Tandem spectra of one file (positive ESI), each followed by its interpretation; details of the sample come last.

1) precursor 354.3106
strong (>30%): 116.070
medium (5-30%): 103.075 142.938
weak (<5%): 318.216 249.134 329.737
By mass alone: 116.070 C5H10NO2+. Candidate ion formulas, none certain: C20H40N3O2+ 0.49. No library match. tR 6.2 min.

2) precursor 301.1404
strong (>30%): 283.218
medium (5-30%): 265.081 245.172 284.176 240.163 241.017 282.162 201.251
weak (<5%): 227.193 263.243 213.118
Ion formula C16H22NaO4+; adduct and structure open. This ion alone may not settle the call. tR 6.3 min.

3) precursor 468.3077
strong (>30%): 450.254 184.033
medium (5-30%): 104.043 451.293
Ion formula C22H47NO7P+; adduct and structure open. This scan alone may not settle the call. Much of the strong signal is not assigned to this ion. tR 6.3 min.

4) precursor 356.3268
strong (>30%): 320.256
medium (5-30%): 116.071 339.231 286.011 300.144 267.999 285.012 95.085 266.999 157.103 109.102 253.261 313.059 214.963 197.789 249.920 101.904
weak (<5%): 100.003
By mass alone: 116.071 C5H10NO2+, 95.085 C7H11+. Formula: undetermined. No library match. tR 6.3 min.

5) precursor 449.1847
strong (>30%): 117.010 243.018 [C6H13O6P2+] 147.021 [C5H8O3P+]
medium (5-30%): 165.031 [C5H10O4P+] 417.159 [C19H31O6P2+] 213.008 [C5H11O5P2+] 361.096 [C15H23O6P2+] 179.047 [C6H12O4P+] 149.036 [C5H10O3P+] 353.188 [C19H30O4P+] 449.185 [precursor] 97.005 [CH6O3P+] 215.083 [C10H16O3P+] 387.148 [C18H29O5P2+] 197.057 159.021 [C6H8O3P+] 210.992 [C5H9O5P2+] 323.177 [C18H28O3P+] 371.198 211.052 [C10H12O3P+]
weak (<5%): 331.086
Ion formula probably C20H35O7P2+. tR 6.3 min.

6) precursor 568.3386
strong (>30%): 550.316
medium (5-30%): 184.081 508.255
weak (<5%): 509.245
Ion formula probably C30H51NO7P+. Much of the strong signal is not assigned to this ion. tR 6.4 min.

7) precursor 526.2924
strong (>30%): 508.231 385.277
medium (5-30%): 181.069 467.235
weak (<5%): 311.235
Ion formula C27H45NO7P+; adduct and structure open. This scan alone may not settle the call. tR 6.6 min.

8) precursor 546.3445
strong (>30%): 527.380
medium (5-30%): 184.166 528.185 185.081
Ion formula probably C28H51NO7P+. The selected precursor is its M+2 isotope peak. tR 6.6 min.

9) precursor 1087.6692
strong (>30%): 184.073 [C5H15NO4P+] 544.339 104.107 [C5H14NO+]
medium (5-30%): 526.329
weak (<5%): 125.000
Ion formula probably C56H101N2O14P2+. tR 6.7 min.

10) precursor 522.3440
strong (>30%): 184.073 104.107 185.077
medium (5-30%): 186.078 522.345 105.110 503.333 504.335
Tentatively the lipid LPC 18:2 (C26H50NO7P, [M+H]+). The selected precursor is its M+2 isotope peak. tR 6.7 min.

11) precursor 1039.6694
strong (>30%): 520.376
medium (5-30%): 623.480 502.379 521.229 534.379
Ion formula probably C52H101N2O14P2+. This scan alone may not settle the call. Much of the strong signal is not assigned to this ion. tR 6.8 min.

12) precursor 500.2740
strong (>30%): 457.233 [C21H39NaO7P+]
medium (5-30%): 500.278 [precursor] 439.222 [C21H37NaO6P+]
weak (<5%): 337.274 [C21H37O3+]
Tentatively the lipid LPE 18:2 (C23H44NO7P, [M+Na]+). tR 6.9 min.

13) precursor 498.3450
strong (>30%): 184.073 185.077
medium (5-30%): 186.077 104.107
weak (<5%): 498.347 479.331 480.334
Ion formula probably C24H51NO7P+. The selected precursor is its M+2 isotope peak. tR 7.2 min.

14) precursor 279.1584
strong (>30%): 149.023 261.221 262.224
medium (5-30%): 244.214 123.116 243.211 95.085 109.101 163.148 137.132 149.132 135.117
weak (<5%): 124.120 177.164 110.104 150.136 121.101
Likely formula C16H22O4 ([M+H]+, ion C16H23O4+). tR 7.2 min.

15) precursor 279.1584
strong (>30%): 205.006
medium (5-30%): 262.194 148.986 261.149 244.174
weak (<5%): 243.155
Ion formula C16H23O4+; adduct and structure open. This scan alone may not settle the call. Much of the strong signal is not assigned to this ion. tR 7.2 min.

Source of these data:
Sample origin: Homo sapiens
Preparation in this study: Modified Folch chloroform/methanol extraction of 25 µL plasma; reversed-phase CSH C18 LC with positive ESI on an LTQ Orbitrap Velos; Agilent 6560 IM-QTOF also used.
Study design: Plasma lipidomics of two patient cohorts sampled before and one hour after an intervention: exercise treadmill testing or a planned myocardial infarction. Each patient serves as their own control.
Sample: method: LC-MS positive mode, Orbitrap Velos, CSH column; material: plasma; extract: modified Folch chloroform/methanol
Dataset: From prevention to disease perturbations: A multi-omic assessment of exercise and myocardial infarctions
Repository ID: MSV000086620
